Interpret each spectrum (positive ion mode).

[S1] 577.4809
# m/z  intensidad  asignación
391.357  3  C26H47O2+
405.372  10  C27H49O2+
419.383  3
435.347  2  C27H47O4+
449.362  4  C28H49O4+
461.360  3  C29H49O4+
463.383  4
477.385  2
513.470  2  C35H61O2+ (loss of CH2O2 + H2O)
523.445  5
541.445  2
541.469  5
559.469  52  C36H63O4+ (loss of H2O)
577.479  100  C36H65O5+ precursor
Which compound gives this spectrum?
Best ion formula, uncertain: C36H65O5+. tR 190 s.

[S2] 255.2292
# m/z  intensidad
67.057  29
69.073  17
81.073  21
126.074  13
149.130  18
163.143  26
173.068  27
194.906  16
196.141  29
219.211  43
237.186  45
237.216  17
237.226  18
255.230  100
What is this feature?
Best ion formula, uncertain: C16H31O2+. tR 181 s.

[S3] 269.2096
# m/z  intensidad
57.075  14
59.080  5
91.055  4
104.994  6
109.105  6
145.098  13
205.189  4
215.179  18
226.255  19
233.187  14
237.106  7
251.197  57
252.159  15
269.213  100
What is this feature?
Best ion formula, uncertain: C16H29O3+. tR 181 s.

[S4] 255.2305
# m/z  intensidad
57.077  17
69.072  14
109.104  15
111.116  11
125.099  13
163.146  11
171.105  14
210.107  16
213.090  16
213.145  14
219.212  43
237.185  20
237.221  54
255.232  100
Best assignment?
Composition C16H31O2+; not identified further. tR 212 s.

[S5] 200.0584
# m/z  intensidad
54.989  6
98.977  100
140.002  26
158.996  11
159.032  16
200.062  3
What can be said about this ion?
Probably not a sample metabolite as such: calcium adduct ion, CaC7H14NO3+. tR 1081 s.

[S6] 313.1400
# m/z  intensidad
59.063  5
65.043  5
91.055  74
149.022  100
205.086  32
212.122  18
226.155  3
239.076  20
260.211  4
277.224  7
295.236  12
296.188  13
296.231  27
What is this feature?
Fragments with one fitting formula: 91.055 C7H7+. Often a marker: 91.055 (benzyl or tropylium); isomers are possible. Candidate ion formulas, none certain: C19H21O4+ (39% of fragment height). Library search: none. tR 310 s.

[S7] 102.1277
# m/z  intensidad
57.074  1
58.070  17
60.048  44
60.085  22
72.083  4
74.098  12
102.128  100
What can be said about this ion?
Best ion formula, uncertain: C6H16N+. tR 503 s.

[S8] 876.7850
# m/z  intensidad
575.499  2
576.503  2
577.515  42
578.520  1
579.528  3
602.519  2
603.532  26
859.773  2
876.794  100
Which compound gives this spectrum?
Best ion formula, uncertain: C55H104NO6+. tR 793 s.

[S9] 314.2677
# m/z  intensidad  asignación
88.114  7
91.056  10
93.072  6
121.103  8
149.023  8
150.026  7
219.214  6
233.227  7  C17H29+ (loss of CH7NO3)
243.209  16  C18H27+ (loss of H9NO3)
261.221  22  C18H29O+ (loss of 2 H2O + NH3)
279.198  6
279.231  100  C18H31O2+ (loss of H2O + NH3)
297.240  65  C18H33O3+ (loss of NH3)
314.269  54  C18H36NO3+ precursor
What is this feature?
Likely formula C18H32O3 ([M+NH4]+, ion C18H36NO3+). tR 1072 s.

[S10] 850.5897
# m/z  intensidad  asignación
184.072  19  C5H15NO4P+
832.580  97  C48H83NO8P+ (loss of H2O)
850.590  100  C48H85NO9P+ precursor
What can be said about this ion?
Tentatively the lipid PC 40:6;O (C48H84NO9P, [M+H]+). tR 311 s.

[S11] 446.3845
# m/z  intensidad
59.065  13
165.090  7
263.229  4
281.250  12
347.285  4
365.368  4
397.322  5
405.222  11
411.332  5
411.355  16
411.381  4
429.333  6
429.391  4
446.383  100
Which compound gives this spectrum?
No confident formula. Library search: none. tR 198 s.

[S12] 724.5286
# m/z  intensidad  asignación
335.256  7  C21H35O3+
337.273  17  C21H37O3+
388.260  9  C20H39NO4P+
390.274  3  C20H41NO4P+
583.504  38  C39H67O3+
724.525  100  C41H75NO7P+ precursor
Annotation?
Tentatively the lipid PE O-36:5 (C41H74NO7P, [M+H]+). tR 381 s.

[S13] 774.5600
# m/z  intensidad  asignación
184.072  16  C5H15NO4P+
756.549  100  C42H79NO8P+ (loss of H2O)
774.560  25  C42H81NO9P+ precursor
Annotation?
Likely the lipid PC 34:2;O (C42H80NO9P, [M+H]+). tR 240 s.

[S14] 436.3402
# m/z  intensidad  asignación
57.074  2
71.087  2
88.113  2
127.151  3
149.022  39  C8H5O3+
167.033  6  C8H7O4+
261.155  4
279.152  8
279.169  2
391.281  42  C24H39O4+ (loss of C2H7N)
419.270  4
419.313  2  C26H43O4+ (loss of NH3)
419.371  2
436.341  100  C26H46NO4+ precursor
What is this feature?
Best ion formula, uncertain: C26H46NO4+. This scan alone may not settle the call. tR 205 s.
Structure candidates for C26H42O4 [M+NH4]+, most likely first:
0.13 2-octadecoxycarbonylbenzoic acid, CCCCCCCCCCCCCCCCCCOC(=O)c1ccccc1C(=O)O
0.09 Dinonyl phthalate, CCCCCCCCCOC(=O)c1ccccc1C(=O)OCCCCCCCCC
0.07 Octyl decyl phthalate, CCCCCCCCCCOC(=O)c1ccccc1C(=O)OCCCCCCCC
0.03 1-O-heptyl 2-O-undecyl benzene-1,2-dicarboxylate, CCCCCCCCCCCOC(=O)c1ccccc1C(=O)OCCCCCCC
0.68 not listed

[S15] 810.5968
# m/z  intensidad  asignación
184.073  20  C5H15NO4P+
792.585  81  C46H83NO7P+ (loss of H2O)
810.593  100  C46H85NO8P+ precursor
Annotation?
Likely formula C46H84NO8P ([M+H]+, ion C46H85NO8P+). Likely class: Glycerophospholipids. tR 311 s.

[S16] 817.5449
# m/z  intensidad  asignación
217.158  14  C15H21O+
219.174  66  C15H23O+
260.164  5  C16H22NO2+
346.176  18  C18H24N3O4+
564.341  63  C33H46N3O5+
632.332  21  C36H46N3O7+
688.393  29  C40H54N3O7+
744.452  17  C44H62N3O7+ (loss of C4H11N)
782.504  33  C48H68N3O6+ (loss of H2O + NH3)
817.544  100  C48H73N4O7+ precursor
Which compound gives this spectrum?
Likely formula C48H69N3O7 ([M+NH4]+, ion C48H73N4O7+). Likely class: Benzene and substituted derivatives. tR 316 s.
Structure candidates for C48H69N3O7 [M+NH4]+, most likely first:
0.12 CC(C)(C)c1cc(Cn2c(=O)n(Cc3cc(C(C)(C)C)c(O)c(C(C)(C)C)c3)c(=O)n(C(O)c3cc(C(C)(C)C)c(O)c(C(C)(C)C)c3)c2=O)cc(C(C)(C)C)c1O (in silico)
0.04 CC(C)(C)c1cc(Cn2c(=O)n(Cc3cc(C(C)(C)C)c(O)c(C(C)(C)C)c3)c(=O)n(Cc3cc(C(C)(C)C)c(O)c(C(C)(C)CO)c3)c2=O)cc(C(C)(C)C)c1O (in silico)
0.84 not listed

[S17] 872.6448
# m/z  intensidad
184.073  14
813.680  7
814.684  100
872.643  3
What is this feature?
Best ion formula, uncertain: C50H92NNaO7P+. Some main peaks are unassigned, so the spectrum may be mixed. tR 454 s.

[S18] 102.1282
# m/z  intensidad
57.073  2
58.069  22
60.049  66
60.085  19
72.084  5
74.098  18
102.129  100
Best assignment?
Best ion formula, uncertain: C6H16N+. Some main peaks are unassigned, so the spectrum may be mixed. tR 529 s.

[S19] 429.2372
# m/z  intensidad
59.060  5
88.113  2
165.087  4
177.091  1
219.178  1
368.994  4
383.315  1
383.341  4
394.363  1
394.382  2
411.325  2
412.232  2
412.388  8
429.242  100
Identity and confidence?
Fragments with one fitting formula: 88.113 C5H14N+, 59.060 C2H7N2+. No confident formula. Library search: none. tR 223 s.

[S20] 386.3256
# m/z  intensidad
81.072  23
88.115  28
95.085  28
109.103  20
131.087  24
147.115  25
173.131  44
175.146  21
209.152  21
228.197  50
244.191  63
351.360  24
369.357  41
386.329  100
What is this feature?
Best ion formula, uncertain: C22H44NO4+. tR 182 s.

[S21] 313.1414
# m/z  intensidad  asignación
59.068  9
91.055  76  C7H7+
121.031  4
149.022  100  C8H5O3+
205.083  35
239.053  4
239.074  6
277.203  3
277.238  3
278.215  13
295.224  7
296.126  3
296.233  9
313.145  65  C19H21O4+ precursor
What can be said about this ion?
Best ion formula, uncertain: C19H21O4+. The call may need more than this one scan. tR 202 s.
Structure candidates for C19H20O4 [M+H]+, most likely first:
0.48 Benzyl butyl phthalate, CCCCOC(=O)c1ccccc1C(=O)OCc1ccccc1
0.52 not listed

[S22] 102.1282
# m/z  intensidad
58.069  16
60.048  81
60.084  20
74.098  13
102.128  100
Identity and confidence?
Best ion formula, uncertain: C6H16N+. Some main peaks are unassigned, so the spectrum may be mixed. tR 485 s.

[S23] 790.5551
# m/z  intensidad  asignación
184.072  14  C5H15NO4P+
650.439  1  C33H65NO9P+
690.459  1
772.548  17  C42H79NO9P+ (loss of H2O)
790.555  100  C42H81NO10P+ precursor
Identity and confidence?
Best ion formula, uncertain: C42H81NO10P+. Likely class: Glycerophospholipids. tR 211 s.

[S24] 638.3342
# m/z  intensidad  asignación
215.143  5  C15H19O+
223.051  6
271.205  10  C19H27O+
279.113  9
335.176  15
453.119  12  C21H27O7P2+
509.181  27  C25H35O7P2+
565.244  40  C29H43O7P2+ (loss of C4H11N)
621.305  100  C33H51O7P2+ (loss of NH3)
622.355  5
622.748  6
622.944  5
623.129  6
638.332  10  C33H54NO7P2+ precursor
What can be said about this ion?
Best ion formula, uncertain: C33H54NO7P2+. tR 282 s.
Structure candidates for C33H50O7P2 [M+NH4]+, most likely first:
0.39 CC(C)(C)c1ccc(OP2OCC3(CO2)COP(=O)(Oc2ccc(C(C)(C)C)cc2C(C)(C)C)OC3)c(C(C)(C)C)c1
0.61 not listed

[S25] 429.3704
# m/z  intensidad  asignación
137.096  3
165.090  100  C10H13O2+
205.127  8
383.327  10
429.371  96  C29H49O2+ precursor
What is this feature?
Composition C29H49O2+; not identified further. This scan alone may not settle the call. tR 302 s.

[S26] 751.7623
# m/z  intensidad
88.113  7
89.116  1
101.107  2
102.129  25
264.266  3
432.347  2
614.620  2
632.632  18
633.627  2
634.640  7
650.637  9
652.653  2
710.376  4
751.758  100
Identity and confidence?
Fragments with one fitting formula: 102.129 C6H16N+, 101.107 C5H13N2+. No confident formula. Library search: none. tR 533 s.

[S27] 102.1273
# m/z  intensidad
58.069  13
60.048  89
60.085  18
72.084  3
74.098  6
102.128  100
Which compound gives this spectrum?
Best ion formula, uncertain: C6H16N+. Some main peaks are unassigned, so the spectrum may be mixed. tR 186 s.

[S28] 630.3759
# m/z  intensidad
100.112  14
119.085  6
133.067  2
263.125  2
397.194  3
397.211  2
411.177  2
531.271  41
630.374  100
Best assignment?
Fragments with one fitting formula: 119.085 C9H11+, 100.112 C6H14N+. No confident formula. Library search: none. tR 180 s.

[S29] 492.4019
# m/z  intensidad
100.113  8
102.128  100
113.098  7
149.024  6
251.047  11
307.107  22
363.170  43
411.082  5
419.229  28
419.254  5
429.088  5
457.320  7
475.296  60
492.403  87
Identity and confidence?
Fragments with one fitting formula: 102.128 C6H16N+, 100.113 C6H14N+. No confident formula. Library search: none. tR 219 s.

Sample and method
Run type: pooled QC
Dataset: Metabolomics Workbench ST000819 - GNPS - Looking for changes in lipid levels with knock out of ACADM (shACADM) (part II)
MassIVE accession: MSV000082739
